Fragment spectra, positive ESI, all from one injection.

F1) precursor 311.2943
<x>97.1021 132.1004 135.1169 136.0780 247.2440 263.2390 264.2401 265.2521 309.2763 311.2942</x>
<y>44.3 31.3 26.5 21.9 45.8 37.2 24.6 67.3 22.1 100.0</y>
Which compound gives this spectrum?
Mass differences fit C2H6O to 265.2521. It comes off at 41 s.

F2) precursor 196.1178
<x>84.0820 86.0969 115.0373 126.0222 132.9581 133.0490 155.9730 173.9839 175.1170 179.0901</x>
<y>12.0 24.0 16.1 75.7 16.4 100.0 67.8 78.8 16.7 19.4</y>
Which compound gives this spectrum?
Best ion formula, uncertain: C7H18NO5+. Much of the strong signal is not assigned to this ion. It comes off at 41 s.

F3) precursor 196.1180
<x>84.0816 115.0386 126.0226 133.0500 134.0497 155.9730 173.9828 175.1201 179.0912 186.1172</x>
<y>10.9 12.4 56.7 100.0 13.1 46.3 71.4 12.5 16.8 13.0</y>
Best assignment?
Best ion formula, uncertain: C7H18NO5+. Much of the strong signal is not assigned to this ion. It comes off at 42 s.

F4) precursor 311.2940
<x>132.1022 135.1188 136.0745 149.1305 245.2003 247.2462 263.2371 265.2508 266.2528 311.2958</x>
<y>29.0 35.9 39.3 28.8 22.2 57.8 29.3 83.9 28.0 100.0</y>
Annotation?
Ion formula C20H39O2+; adduct and structure open. Much of the strong signal is not assigned to this ion. It comes off at 42 s.

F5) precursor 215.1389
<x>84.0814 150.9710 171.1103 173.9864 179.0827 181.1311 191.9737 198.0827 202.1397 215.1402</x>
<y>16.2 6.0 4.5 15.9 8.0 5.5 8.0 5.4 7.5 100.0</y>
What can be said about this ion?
Best ion formula, uncertain: C10H19N2O3+. It comes off at 42 s.

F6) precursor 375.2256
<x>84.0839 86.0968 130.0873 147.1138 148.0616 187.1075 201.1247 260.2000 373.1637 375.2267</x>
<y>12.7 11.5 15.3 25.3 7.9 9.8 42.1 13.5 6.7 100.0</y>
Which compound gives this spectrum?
Best ion formula, uncertain: C21H31N2O4+. A better scan would help confirm this. It comes off at 42 s.

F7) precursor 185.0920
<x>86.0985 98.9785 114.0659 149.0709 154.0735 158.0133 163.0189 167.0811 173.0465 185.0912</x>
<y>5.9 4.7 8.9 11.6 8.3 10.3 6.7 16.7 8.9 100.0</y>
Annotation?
Ion C8H13N2O3+, likely [M+H]+ of C8H12N2O3; structure open. It comes off at 42 s.

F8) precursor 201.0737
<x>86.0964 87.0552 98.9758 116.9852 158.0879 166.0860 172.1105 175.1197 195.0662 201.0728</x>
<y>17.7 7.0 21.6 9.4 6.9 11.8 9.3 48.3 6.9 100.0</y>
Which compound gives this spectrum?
Unknown. It comes off at 43 s.

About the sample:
Source: Mus musculus
Mass spectrometer: maXis
Study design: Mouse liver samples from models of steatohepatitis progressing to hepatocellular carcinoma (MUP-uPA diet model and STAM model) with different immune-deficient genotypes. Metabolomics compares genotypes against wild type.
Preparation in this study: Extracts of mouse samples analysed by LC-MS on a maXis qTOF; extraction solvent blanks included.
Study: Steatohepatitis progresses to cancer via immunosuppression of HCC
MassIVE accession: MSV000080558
